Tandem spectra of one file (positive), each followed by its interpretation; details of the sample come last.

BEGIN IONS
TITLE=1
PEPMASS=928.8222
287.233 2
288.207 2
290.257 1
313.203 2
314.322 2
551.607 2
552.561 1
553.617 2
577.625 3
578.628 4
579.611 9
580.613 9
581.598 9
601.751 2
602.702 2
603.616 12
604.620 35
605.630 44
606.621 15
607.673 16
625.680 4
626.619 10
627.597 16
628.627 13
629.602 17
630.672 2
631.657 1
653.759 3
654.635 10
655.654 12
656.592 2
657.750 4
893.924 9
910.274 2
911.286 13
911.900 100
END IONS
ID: The ion is C59H108NO6+. What was isolated is the M+2 isotope of that ion. Elutes at 4276 s.

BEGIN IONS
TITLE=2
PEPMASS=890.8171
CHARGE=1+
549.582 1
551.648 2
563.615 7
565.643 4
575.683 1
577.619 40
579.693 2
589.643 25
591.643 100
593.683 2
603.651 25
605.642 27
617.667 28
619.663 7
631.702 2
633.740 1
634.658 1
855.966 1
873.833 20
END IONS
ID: Best ion formula, uncertain: C56H108NO6+. This scan alone may not settle the call. Elutes at 4305 s.

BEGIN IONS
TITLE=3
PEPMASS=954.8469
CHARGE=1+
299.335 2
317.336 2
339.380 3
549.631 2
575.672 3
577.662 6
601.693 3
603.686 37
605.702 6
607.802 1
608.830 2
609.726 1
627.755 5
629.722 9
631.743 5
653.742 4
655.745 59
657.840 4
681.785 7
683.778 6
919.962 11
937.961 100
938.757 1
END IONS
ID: Best ion formula, uncertain: C61H112NO6+. Some main peaks are unassigned, so the spectrum may be mixed. Elutes at 4304 s.

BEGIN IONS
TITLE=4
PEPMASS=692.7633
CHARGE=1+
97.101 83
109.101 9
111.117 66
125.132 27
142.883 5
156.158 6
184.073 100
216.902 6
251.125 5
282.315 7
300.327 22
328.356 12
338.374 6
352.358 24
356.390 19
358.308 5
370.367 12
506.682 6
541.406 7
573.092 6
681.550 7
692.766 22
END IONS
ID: By mass alone: 125.132 C9H17+, 111.117 C8H15+, 97.101 C7H13+. Elutes at 4274 s.

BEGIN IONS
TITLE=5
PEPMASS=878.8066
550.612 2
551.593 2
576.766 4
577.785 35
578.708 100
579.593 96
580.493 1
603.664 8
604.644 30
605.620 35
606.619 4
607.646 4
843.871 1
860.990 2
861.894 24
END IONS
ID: Best ion formula, uncertain: C55H106NO6+. What was isolated is the M+2 isotope of that ion. Elutes at 4281 s.

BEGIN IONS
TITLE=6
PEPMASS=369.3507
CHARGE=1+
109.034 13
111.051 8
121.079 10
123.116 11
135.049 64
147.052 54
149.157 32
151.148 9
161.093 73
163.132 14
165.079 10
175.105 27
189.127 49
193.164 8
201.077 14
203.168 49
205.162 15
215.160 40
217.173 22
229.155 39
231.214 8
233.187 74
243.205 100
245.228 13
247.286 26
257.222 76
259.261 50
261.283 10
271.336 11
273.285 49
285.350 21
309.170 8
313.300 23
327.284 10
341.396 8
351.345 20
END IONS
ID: The ion is C27H45+. This scan alone may not settle the call. Some main peaks are unassigned, so the spectrum may be mixed. Elutes at 4283 s.

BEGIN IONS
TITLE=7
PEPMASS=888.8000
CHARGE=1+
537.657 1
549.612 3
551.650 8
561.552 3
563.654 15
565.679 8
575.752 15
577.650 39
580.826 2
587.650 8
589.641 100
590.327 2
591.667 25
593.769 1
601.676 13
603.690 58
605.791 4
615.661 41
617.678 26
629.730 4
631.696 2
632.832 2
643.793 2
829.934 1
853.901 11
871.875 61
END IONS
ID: Best ion formula, uncertain: C56H106NO6+. Elutes at 4274 s.

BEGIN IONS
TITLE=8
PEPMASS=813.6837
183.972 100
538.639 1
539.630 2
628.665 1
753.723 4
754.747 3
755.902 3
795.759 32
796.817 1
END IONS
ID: Best ion formula, uncertain: C47H94N2O6P+. This scan alone may not settle the call. Some main peaks are unassigned, so the spectrum may be mixed. Elutes at 4268 s.

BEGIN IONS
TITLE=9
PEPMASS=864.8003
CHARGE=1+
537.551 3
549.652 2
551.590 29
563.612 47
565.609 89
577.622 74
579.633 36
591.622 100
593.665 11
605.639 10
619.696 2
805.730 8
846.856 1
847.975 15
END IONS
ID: Best ion formula, uncertain: C54H106NO6+. This scan alone may not settle the call. Elutes at 4302 s.

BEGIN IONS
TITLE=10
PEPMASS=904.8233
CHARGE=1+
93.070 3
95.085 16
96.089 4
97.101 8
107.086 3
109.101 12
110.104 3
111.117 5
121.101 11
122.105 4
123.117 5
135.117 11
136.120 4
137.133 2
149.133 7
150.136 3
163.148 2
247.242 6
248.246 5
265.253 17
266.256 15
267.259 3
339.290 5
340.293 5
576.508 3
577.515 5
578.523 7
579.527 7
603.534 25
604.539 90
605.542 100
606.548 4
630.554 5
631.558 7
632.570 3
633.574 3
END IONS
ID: The ion is C57H108NO6+. What was isolated is the M+2 isotope of that ion. Elutes at 4287 s.

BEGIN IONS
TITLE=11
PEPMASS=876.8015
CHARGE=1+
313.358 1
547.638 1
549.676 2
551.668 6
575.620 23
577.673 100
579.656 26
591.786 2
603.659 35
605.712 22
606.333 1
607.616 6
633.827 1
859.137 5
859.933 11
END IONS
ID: Best ion formula, uncertain: C55H106NO6+. This scan alone may not settle the call. Elutes at 4306 s.

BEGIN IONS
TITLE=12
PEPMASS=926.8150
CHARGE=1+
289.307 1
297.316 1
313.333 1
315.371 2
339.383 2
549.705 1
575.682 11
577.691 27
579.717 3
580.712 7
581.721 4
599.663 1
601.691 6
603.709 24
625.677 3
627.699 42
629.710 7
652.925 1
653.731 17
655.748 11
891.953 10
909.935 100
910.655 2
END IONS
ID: Best ion formula, uncertain: C59H108NO6+. This scan alone may not settle the call. Elutes at 4264 s.

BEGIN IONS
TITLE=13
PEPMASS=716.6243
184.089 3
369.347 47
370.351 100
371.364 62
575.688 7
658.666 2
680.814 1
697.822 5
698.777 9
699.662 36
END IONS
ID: Best ion formula, uncertain: C49H80NO2+. What was isolated is the M+2 isotope of that ion. Elutes at 4311 s.

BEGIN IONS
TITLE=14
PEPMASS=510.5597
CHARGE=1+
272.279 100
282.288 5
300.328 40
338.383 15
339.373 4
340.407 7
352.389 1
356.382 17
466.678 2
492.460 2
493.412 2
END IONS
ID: The ion is C34H72NO+. This scan alone may not settle the call. Some main peaks are unassigned, so the spectrum may be mixed. Elutes at 4296 s.

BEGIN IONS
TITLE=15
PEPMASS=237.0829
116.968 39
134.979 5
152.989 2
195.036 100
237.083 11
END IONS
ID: Probably not a sample metabolite as such: calcium adduct ion, CaC8H21O3S+. Confidence 0.93. Elutes at 4299 s.

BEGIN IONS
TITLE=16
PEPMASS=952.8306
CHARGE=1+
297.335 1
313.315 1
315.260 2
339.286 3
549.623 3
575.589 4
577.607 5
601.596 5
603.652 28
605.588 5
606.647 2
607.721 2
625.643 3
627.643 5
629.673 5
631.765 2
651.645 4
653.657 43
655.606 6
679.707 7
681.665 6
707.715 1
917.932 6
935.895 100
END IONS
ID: Best ion formula, uncertain: C61H110NO6+. Some main peaks are unassigned, so the spectrum may be mixed. Elutes at 4272 s.

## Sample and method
Species: Homo sapiens
Instrument: LTQ Orbitrap Velos
Sample metadata: treatment: mock infection (no virus); time: 48 h; method: lipidomics LC-MS/MS, positive mode, HSS T3, LTQ Orbitrap Velos; material: primary lung fibroblasts
Dataset: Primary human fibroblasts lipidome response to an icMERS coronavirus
